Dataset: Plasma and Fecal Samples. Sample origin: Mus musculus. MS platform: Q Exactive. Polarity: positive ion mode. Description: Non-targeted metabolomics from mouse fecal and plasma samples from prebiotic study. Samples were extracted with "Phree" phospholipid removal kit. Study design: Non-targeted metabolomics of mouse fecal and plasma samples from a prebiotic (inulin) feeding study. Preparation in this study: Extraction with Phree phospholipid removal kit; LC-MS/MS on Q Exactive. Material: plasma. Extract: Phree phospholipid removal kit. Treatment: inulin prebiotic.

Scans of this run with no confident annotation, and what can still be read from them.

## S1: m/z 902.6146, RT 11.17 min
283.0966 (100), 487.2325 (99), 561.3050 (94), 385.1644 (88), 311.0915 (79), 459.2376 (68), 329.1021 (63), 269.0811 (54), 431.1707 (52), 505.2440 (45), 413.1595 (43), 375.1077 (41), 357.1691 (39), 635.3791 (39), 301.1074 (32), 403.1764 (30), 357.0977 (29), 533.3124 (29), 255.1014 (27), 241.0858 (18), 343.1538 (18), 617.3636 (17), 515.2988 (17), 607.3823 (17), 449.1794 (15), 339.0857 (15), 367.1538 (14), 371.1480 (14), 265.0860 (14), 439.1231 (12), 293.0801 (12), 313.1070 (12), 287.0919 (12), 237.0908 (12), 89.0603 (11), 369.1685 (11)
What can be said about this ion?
Small ions: 89.0603 C4H9O2+.

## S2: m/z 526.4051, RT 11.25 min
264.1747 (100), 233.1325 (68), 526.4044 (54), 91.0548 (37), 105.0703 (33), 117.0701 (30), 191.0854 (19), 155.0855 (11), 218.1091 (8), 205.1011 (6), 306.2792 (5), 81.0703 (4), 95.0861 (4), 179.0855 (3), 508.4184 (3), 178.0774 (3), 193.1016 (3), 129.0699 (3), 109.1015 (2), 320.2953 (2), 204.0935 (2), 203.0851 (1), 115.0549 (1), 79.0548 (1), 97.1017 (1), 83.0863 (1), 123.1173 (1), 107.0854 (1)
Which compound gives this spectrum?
Tentative formulas, best first: C37H52NO+ 0.82. Under C37H52NO+: fragments: 306.2792 C20H36NO+, 264.1747 C19H22N+, 233.1325 C18H17+, 205.1011 C16H13+, 191.0854 C15H11+, 155.0855 C12H11+, 117.0701 C9H9+, 105.0703 C8H9+, 91.0548 C7H7+.

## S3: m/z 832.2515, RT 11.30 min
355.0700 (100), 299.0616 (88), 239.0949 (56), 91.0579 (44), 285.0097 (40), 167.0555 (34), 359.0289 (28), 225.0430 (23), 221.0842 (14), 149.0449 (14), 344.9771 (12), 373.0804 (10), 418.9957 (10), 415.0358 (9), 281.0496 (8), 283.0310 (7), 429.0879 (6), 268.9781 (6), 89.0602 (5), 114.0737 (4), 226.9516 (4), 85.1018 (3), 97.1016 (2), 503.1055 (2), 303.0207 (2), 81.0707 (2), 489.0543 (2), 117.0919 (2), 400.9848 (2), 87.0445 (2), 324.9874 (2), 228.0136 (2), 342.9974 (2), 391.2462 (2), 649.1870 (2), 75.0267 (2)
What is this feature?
Reads as siloxane background ion. Estimated probability 0.95.

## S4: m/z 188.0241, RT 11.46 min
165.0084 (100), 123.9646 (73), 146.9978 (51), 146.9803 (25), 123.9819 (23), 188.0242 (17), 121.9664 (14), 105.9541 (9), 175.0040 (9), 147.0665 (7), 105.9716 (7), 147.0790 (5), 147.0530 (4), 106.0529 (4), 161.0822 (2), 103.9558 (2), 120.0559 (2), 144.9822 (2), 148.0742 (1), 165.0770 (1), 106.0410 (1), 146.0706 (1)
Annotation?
Probably not a sample metabolite as such: iron adduct ion, FeC5H12N2O2+. Estimated probability 0.81.

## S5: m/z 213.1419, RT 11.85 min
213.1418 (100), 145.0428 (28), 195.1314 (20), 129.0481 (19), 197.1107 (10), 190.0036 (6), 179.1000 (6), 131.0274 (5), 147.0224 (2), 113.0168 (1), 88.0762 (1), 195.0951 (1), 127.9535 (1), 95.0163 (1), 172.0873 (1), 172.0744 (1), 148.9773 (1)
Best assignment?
Neutral losses: H2O to 195.1314.

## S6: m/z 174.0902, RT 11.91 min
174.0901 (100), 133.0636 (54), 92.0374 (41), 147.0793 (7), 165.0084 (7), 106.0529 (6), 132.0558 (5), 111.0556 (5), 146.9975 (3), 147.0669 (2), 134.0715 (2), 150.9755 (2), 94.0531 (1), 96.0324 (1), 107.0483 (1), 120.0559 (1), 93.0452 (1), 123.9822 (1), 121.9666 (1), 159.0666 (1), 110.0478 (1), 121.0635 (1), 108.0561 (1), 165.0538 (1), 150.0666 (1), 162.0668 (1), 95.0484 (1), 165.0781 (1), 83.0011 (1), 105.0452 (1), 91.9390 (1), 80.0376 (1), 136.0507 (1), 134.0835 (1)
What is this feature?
Neutral losses: HCN to 147.0793. Small ions: 132.0558 C7H6N3+.

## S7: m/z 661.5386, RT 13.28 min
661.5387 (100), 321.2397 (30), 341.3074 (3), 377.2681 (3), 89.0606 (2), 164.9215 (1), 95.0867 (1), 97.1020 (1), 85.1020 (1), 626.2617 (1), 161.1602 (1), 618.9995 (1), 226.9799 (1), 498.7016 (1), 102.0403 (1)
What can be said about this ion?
Tentative composition C39H74NaO6+.
Peaks:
m/z 661.5387 C39H74NaO6+ (precursor)
m/z 377.2681 C21H38NaO4+
m/z 321.2397 C18H34NaO3+
m/z 97.1020 C7H13+
